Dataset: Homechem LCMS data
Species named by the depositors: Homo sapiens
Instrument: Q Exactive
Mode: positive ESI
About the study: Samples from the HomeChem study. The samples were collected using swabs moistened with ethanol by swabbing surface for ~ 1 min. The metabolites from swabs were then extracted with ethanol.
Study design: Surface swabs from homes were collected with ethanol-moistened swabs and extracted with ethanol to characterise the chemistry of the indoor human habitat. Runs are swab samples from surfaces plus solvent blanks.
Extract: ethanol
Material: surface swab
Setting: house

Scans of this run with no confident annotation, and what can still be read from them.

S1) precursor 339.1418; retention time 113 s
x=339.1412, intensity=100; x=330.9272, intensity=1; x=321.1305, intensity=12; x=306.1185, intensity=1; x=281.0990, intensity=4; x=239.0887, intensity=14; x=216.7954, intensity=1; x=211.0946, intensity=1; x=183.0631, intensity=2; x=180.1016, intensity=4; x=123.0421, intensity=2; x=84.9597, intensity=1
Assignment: Ion formula probably C15H24NaO7+.
Assigned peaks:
339.1412: C15H24NaO7+ precursor
321.1305: C15H22NaO6+ loss of H2O
281.0990: C12H18NaO6+ loss of C3H6O
239.0887: C10H16NaO5+ loss of C5H8O2
211.0946: C9H16NaO4+ loss of C6H8O3
183.0631: C7H12NaO4+ loss of C8H12O3
123.0421: C5H8NaO2+

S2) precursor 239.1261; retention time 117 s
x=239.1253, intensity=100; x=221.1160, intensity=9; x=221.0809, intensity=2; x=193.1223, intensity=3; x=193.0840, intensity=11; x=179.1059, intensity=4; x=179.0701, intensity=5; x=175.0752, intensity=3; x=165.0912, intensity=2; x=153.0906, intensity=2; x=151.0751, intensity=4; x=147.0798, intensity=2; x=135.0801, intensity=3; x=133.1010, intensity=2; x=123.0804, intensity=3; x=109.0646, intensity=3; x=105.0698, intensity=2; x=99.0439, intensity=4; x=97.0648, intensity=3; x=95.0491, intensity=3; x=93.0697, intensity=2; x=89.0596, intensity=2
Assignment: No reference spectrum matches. No confident formula. Mass differences fit H2O to 221.1160, C2H6O to 193.0840, C2H4O2 to 179.1059. Low-mass fragments fit 133.1010 C10H13+, 105.0698 C8H9+, 97.0648 C6H9O+, 95.0491 C6H7O+, 93.0697 C7H9+, 89.0596 C4H9O2+.

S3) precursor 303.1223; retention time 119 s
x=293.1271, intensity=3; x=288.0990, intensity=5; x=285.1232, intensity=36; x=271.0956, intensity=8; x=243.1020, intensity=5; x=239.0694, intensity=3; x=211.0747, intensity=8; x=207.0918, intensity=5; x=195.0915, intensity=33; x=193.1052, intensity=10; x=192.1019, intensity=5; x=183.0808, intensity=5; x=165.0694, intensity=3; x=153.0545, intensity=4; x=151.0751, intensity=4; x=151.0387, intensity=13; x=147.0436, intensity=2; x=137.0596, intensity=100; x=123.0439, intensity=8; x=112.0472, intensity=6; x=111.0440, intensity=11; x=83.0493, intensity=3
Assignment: Ion C17H19O5+, likely [M+H]+ of C17H18O5; structure open.
Assigned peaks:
271.0956: C16H15O4+ loss of CH4O
243.1020: C15H15O3+ loss of C2H4O2
211.0747: C14H11O2+ loss of C3H8O3
183.0808: C13H11O+ loss of C4H8O4
151.0387: C8H7O3+ loss of C9H12O2
137.0596: C8H9O2+ loss of C9H10O3
123.0439: C7H7O2+ loss of C10H12O3
111.0440: C6H7O2+ loss of C11H12O3
Structure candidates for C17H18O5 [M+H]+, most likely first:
1,3-bis(4-hydroxy-3-methoxyphenyl)propan-2-one, COc1cc(CC(=O)Cc2ccc(O)c(OC)c2)ccc1O: 0.08
COC1=CC(=O)C(C(C)Cc2ccc(OC)c(O)c2)=CC1=O: 0.05
Griffithane D, COC1=CC(=O)C(CCCc2ccc(O)c(OC)c2)=CC1=O: 0.04
none of these: 0.83

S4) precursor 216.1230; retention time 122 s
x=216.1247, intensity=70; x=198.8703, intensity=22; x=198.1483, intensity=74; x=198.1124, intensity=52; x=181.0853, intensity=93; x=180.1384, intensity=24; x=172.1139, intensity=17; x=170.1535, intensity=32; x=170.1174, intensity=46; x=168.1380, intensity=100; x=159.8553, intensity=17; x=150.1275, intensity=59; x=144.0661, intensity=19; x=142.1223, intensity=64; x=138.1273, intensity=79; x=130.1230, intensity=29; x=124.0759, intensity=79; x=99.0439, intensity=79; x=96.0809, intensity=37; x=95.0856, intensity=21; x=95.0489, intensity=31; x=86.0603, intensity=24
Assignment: Ion formula C10H18NO4+; adduct and structure open.
Assigned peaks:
216.1247: C10H18NO4+ precursor
198.1124: C10H16NO3+ loss of H2O
181.0853: C10H13O3+ loss of H2O + NH3
170.1174: C9H16NO2+ loss of CH2O2
99.0439: C5H7O2+ loss of C5H11NO2
95.0856: C7H11+ loss of C3H7NO4
95.0489: C6H7O+ loss of C4H11NO3

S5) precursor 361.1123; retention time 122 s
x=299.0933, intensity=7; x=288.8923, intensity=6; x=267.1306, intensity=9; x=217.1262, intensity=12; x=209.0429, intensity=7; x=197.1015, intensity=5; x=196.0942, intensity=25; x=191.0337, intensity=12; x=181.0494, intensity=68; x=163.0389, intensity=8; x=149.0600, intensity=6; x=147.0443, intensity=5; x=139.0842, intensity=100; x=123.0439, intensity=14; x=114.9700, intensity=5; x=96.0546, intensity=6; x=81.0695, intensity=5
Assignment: Ion C15H21O10+, likely [M+H]+ of C15H20O10; structure open.
Assigned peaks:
197.1015: C7H17O6+ loss of C8H4O4
191.0337: C10H7O4+ loss of C5H14O6
181.0494: C9H9O4+ loss of C6H12O6
163.0389: C9H7O3+ loss of C6H14O7
149.0600: C9H9O2+
147.0443: C9H7O2+
123.0439: C7H7O2+
81.0695: C6H9+
Structure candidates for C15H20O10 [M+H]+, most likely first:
syringoylglucose, COc1cc(C(=O)C(=O)C(O)C(O)C(O)C(O)CO)cc(OC)c1O: 0.30
COc1cc(C(=O)OCC2OC(O)C(O)C(O)C2O)cc(OC)c1O: 0.10
COc1cc(C(=O)C2(O)OC(CO)C(O)C(O)C2O)cc(OC)c1O: 0.04
Benzoic acid + 1O, 2MeO, O-Hex, COc1cc(C(=O)OC2OC(CO)C(O)C(O)C2O)cc(OC)c1O: 0.04
COc1cc(C(=O)OC2C(O)OC(CO)C(O)C2O)cc(OC)c1O: 0.04
none of these: 0.48

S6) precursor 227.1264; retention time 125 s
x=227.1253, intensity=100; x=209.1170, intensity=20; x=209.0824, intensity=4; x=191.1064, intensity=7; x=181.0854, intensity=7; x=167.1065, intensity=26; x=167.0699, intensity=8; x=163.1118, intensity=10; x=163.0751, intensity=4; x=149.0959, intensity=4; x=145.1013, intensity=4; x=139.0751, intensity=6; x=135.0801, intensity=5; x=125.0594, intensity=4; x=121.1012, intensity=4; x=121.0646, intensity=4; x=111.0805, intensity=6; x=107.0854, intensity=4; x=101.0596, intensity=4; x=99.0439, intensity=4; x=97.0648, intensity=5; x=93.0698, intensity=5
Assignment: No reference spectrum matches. No confident formula. Mass differences fit H2O to 209.1170, 2 H2O to 191.1064, C2H6O to 181.0854. Low-mass fragments fit 163.1118 C11H15O+, 121.1012 C9H13+, 111.0805 C7H11O+, 107.0854 C8H11+, 97.0648 C6H9O+, 93.0698 C7H9+.

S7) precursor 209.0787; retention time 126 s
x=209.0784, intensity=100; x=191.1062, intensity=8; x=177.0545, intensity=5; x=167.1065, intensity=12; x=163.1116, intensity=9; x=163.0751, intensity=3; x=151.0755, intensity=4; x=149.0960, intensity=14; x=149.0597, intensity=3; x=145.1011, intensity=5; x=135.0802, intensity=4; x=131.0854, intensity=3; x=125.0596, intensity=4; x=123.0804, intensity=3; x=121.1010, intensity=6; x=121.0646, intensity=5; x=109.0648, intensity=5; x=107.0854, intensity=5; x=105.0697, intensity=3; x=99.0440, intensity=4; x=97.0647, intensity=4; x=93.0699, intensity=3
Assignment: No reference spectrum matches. No confident formula. Low-mass fragments fit 121.1010 C9H13+, 109.0648 C7H9O+, 107.0854 C8H11+, 99.0440 C5H7O2+, 93.0699 C7H9+.

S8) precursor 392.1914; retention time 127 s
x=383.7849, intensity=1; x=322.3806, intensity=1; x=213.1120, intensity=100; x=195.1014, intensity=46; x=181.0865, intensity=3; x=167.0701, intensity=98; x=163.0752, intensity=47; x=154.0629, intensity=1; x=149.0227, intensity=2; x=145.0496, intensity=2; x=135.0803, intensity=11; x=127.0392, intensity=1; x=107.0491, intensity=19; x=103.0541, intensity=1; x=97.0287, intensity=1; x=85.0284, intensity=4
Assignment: Tentatively Dihydrosyringin, COc1cc(CCCO)cc(OC)c1OC1OC(CO)C(O)C(O)C1O or a related isomer (C17H26O9, [M+NH4]+).
Assigned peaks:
213.1120: C11H17O4+ loss of C6H13NO5
195.1014: C11H15O3+ loss of C6H15NO6
167.0701: C9H11O3+
163.0752: C10H11O2+
135.0803: C9H11O+
107.0491: C7H7O+
Structure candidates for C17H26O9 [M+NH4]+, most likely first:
Dihydrosyringin, COc1cc(CCCO)cc(OC)c1OC1OC(CO)C(O)C(O)C1O: 0.61
none of these: 0.39

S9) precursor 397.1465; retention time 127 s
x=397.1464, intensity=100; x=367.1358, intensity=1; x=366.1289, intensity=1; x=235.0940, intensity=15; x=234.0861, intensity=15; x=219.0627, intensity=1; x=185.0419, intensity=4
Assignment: Tentatively Dihydrosyringin, COc1cc(CCCO)cc(OC)c1OC1OC(CO)C(O)C(O)C1O or a related isomer (C17H26O9, [M+Na]+).
Assigned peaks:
397.1464: C17H26NaO9+ precursor
367.1358: C16H24NaO8+ loss of CH2O
235.0940: C11H16NaO4+ loss of C6H10O5
234.0861: C11H15NaO4+•
219.0627: C10H12NaO4+ loss of C7H14O5
185.0419: C6H10NaO5+
Structure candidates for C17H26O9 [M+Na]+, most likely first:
Dihydrosyringin, COc1cc(CCCO)cc(OC)c1OC1OC(CO)C(O)C(O)C1O: 0.54
none of these: 0.46

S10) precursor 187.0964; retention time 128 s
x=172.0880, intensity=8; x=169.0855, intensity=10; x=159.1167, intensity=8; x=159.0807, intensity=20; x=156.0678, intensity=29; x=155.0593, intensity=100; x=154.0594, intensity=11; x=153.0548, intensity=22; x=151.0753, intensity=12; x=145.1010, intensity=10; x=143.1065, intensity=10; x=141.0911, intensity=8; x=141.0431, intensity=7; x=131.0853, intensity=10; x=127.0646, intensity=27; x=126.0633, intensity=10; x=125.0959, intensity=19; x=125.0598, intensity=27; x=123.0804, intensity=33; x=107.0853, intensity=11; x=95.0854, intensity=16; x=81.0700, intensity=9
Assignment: Ion C9H15O4+, likely [M+H]+ of C9H14O4; structure open.

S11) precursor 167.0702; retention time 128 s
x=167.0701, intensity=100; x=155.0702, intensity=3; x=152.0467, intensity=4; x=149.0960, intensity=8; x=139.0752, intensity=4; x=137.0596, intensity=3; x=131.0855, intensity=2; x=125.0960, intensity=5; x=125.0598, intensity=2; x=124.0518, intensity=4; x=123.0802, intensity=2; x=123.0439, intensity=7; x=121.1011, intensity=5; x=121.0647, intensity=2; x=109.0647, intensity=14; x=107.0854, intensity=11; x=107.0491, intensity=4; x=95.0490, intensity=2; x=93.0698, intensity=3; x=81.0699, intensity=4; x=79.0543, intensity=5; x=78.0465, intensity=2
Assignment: Ion C9H11O3+, likely [M+H]+ of C9H10O3; structure open.
Assigned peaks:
167.0701: C9H11O3+ precursor
152.0467: C8H8O3+•
139.0752: C8H11O2+ loss of CO
137.0596: C8H9O2+ loss of CH2O
125.0598: C7H9O2+ loss of C2H2O
124.0518: C7H8O2+•
123.0439: C7H7O2+ loss of C2H4O
121.0647: C8H9O+ loss of CH2O2
109.0647: C7H9O+ loss of C2H2O2
107.0491: C7H7O+ loss of C2H4O2
95.0490: C6H7O+ loss of C3H4O2
93.0698: C7H9+ loss of C2H2O3
81.0699: C6H9+ loss of C3H2O3
79.0543: C6H7+ loss of C3H4O3
78.0465: C6H6+•

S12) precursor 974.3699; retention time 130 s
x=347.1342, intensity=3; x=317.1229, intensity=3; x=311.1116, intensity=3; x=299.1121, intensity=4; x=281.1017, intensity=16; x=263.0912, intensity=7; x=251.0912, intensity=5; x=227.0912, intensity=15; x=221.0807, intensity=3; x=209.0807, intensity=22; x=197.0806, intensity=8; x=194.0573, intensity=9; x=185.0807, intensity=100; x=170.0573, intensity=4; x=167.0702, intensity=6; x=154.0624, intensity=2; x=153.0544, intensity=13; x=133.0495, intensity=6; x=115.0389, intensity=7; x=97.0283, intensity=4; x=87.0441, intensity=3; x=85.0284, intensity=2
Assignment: Ion formula probably C40H64NO26+.
Assigned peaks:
281.1017: C14H17O6+
263.0912: C14H15O5+
251.0912: C13H15O5+
227.0912: C11H15O5+
209.0807: C11H13O4+
197.0806: C10H13O4+
185.0807: C9H13O4+
167.0702: C9H11O3+
153.0544: C8H9O3+
133.0495: C5H9O4+
115.0389: C5H7O3+
97.0283: C5H5O2+

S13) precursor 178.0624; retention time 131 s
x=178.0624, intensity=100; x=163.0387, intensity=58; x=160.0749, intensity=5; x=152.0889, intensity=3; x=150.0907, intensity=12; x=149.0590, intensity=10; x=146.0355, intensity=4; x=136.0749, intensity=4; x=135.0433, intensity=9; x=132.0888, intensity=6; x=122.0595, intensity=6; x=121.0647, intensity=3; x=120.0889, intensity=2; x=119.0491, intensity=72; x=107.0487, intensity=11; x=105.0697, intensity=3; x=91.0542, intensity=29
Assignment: Reads as calcium adduct ion (CaC4H14N2O3+).

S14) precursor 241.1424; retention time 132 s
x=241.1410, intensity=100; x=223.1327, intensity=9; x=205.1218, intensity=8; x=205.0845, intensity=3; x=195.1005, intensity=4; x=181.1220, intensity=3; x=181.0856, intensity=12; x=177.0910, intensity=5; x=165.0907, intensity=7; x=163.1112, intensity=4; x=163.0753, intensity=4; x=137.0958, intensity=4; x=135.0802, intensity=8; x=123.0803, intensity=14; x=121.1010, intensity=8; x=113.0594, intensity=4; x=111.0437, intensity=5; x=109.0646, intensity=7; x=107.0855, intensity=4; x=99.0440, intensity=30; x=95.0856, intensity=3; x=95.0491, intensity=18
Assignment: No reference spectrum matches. Ranked ion formulas (unconfirmed): C13H21O4+ 0.86. Under C13H21O4+: fragment formulas: 223.1327 C13H19O3+, 205.1218 C13H17O2+, 195.1005 C11H15O3+, 181.1220 C11H17O2+, 181.0856 C10H13O3+, 177.0910 C11H13O2+, 165.0907 C10H13O2+, 163.1112 C11H15O+, 163.0753 C10H11O2+, 137.0958 C9H13O+, 135.0802 C9H11O+, 121.1010 C9H13+, 113.0594 C6H9O2+, 111.0437 C6H7O2+, 109.0646 C7H9O+, 107.0855 C8H11+, 99.0440 C5H7O2+, 95.0856 C7H11+, 95.0491 C6H7O+. Mass differences fit H2O to 223.1327, 2 H2O to 205.1218, C2H6O to 195.1005, C2H4O2 to 181.1220.

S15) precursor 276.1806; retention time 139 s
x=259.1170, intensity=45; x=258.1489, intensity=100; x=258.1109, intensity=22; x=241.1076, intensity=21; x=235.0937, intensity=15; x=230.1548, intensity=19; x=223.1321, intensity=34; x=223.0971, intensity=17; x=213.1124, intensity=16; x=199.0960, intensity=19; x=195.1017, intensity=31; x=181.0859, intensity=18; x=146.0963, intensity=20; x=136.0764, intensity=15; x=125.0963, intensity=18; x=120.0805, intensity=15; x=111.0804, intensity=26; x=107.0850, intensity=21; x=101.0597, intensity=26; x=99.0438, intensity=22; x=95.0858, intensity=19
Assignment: Ion C13H26NO5+, likely [M+H]+ of C13H25NO5; structure open. A better scan would help confirm this.
Assigned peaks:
223.1321: C13H19O3+ loss of 2 H2O + NH3
213.1124: C11H17O4+ loss of C2H9NO
199.0960: C10H15O4+ loss of C3H11NO
195.1017: C11H15O3+ loss of C2H11NO2
181.0859: C10H13O3+ loss of C3H13NO2
146.0963: C10H12N+ loss of C3H14O5
136.0764: C8H10NO+ loss of C5H16O4
125.0963: C8H13O+ loss of C5H13NO4
120.0805: C8H10N+ loss of C5H16O5
111.0804: C7H11O+ loss of C6H15NO4
107.0850: C8H11+ loss of C5H15NO5
101.0597: C5H9O2+ loss of C8H17NO3
99.0438: C5H7O2+ loss of C8H19NO3
95.0858: C7H11+ loss of C6H15NO5

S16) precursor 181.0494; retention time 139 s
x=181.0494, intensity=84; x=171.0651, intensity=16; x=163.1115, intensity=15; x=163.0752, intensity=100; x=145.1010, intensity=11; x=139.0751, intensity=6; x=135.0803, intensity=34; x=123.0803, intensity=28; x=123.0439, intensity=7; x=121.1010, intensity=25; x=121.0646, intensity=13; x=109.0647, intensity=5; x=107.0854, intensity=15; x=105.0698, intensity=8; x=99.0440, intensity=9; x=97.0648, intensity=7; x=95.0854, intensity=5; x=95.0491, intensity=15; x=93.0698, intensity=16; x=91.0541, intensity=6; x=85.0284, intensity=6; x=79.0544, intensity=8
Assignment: Ion formula C9H9O4+; adduct and structure open. May be an in-source fragment. Some main peaks are unassigned, so the spectrum may be mixed.

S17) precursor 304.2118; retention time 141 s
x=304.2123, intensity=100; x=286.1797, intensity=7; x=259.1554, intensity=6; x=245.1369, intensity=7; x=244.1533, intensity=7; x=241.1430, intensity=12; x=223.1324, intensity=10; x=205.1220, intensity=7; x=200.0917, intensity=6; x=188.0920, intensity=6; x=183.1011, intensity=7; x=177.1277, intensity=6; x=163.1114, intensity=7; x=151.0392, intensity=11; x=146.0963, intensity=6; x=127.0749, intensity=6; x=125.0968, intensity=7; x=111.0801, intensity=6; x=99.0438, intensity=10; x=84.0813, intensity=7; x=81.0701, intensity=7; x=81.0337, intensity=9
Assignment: Tentatively the lipid CAR 8:0;O (C15H29NO5, [M+H]+). A better scan would help confirm this.
Assigned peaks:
304.2123: C15H30NO5+ precursor
245.1369: C12H21O5+ loss of C3H9N
244.1533: C12H22NO4+ loss of C3H8O
241.1430: C13H21O4+ loss of C2H9NO
223.1324: C13H19O3+ loss of C2H11NO2
205.1220: C13H17O2+ loss of C2H13NO3
188.0920: C8H14NO4+ loss of C7H16O
177.1277: C12H17O+ loss of C3H13NO4
163.1114: C11H15O+ loss of C4H15NO4
151.0392: C8H7O3+ loss of C7H23NO2
146.0963: C10H12N+ loss of C5H18O5
127.0749: C7H11O2+ loss of C8H19NO3
125.0968: C8H13O+ loss of C7H17NO4
111.0801: C7H11O+ loss of C8H19NO4
99.0438: C5H7O2+
84.0813: C5H10N+
81.0701: C6H9+
81.0337: C5H5O+

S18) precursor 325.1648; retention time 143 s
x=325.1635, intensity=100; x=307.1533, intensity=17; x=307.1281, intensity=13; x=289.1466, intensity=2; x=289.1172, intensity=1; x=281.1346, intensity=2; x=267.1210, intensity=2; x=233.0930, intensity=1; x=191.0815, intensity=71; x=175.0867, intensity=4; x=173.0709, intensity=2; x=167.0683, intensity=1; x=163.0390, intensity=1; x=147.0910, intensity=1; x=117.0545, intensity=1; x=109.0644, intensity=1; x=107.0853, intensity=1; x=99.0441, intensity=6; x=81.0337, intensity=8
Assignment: Ion formula probably C17H25O6+. This spectrum alone may not be enough to confirm it.

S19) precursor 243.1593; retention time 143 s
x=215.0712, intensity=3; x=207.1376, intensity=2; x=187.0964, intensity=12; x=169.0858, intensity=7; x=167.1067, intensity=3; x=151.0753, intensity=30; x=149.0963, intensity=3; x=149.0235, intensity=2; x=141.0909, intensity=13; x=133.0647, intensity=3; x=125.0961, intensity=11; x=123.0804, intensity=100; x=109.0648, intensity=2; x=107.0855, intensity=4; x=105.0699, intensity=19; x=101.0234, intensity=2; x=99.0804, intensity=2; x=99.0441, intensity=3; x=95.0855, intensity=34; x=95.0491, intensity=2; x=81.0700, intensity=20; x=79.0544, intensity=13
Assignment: Ion C13H23O4+, likely [M+H]+ of C13H22O4; structure open.
Assigned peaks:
187.0964: C9H15O4+ loss of C4H8
169.0858: C9H13O3+ loss of C4H10O
141.0909: C8H13O2+ loss of C5H10O2
125.0961: C8H13O+ loss of C5H10O3
105.0699: C8H9+ loss of C5H14O4
95.0855: C7H11+ loss of C6H12O4
81.0700: C6H9+ loss of C7H14O4
79.0544: C6H7+ loss of C7H16O4

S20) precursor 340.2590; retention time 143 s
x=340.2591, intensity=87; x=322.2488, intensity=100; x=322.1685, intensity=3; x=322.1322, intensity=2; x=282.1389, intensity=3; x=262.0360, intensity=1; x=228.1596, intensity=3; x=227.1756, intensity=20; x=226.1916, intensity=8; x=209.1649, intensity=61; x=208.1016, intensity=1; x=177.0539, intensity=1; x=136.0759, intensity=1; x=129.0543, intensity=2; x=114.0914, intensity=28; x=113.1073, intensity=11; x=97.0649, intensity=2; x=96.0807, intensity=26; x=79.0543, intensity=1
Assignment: Likely O=C1CCCCCNC(=O)CCCCCNC(=O)CCCCCN1 (C18H33N3O3, [M+H]+).
Assigned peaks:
340.2591: C18H34N3O3+ precursor
322.2488: C18H32N3O2+ loss of H2O
227.1756: C12H23N2O2+ loss of C6H11NO
226.1916: C12H24N3O+ loss of C6H10O2
209.1649: C12H21N2O+ loss of C6H13NO2
114.0914: C6H12NO+
113.1073: C6H13N2+
96.0807: C6H10N+
Structure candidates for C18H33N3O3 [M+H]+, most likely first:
O=C1CCCCCNC(=O)CCCCCNC(=O)CCCCCN1: 0.75
none of these: 0.25

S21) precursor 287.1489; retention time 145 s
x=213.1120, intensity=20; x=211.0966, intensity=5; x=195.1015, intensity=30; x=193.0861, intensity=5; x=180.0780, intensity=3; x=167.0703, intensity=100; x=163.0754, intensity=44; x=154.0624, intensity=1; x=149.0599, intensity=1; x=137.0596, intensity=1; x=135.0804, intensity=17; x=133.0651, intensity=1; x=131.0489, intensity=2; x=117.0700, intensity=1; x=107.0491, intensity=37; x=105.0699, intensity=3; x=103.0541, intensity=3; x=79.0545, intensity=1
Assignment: [M+H]+ of C14H22O6; best candidate, uncertain: COc1cc(CCCO)cc(OC)c1OC(CO)CO.
Assigned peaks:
213.1120: C11H17O4+ loss of C3H6O2
211.0966: C11H15O4+ loss of C3H8O2
195.1015: C11H15O3+ loss of C3H8O3
193.0861: C11H13O3+ loss of C3H10O3
167.0703: C9H11O3+ loss of C5H12O3
135.0804: C9H11O+ loss of C5H12O5
107.0491: C7H7O+ loss of C7H16O5
Structure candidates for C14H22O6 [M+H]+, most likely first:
COc1cc(CCCO)cc(OC)c1OC(CO)CO: 0.68
none of these: 0.32

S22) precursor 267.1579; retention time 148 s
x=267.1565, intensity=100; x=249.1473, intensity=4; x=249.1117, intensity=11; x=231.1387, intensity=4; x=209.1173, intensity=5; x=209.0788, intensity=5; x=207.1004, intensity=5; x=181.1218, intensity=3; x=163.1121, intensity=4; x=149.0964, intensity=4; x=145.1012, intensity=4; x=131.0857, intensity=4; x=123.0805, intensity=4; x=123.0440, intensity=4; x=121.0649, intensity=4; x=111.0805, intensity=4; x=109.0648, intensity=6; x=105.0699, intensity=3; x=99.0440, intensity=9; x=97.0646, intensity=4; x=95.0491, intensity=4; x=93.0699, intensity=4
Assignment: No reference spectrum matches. No confident formula. Mass differences fit H2O to 249.1473. Low-mass fragments fit 163.1121 C11H15O+, 149.0964 C10H13O+, 145.1012 C11H13+, 131.0857 C10H11+, 123.0440 C7H7O2+, 121.0649 C8H9O+, 111.0805 C7H11O+, 109.0648 C7H9O+, 105.0699 C8H9+, 99.0440 C5H7O2+, 95.0491 C6H7O+, 93.0699 C7H9+.
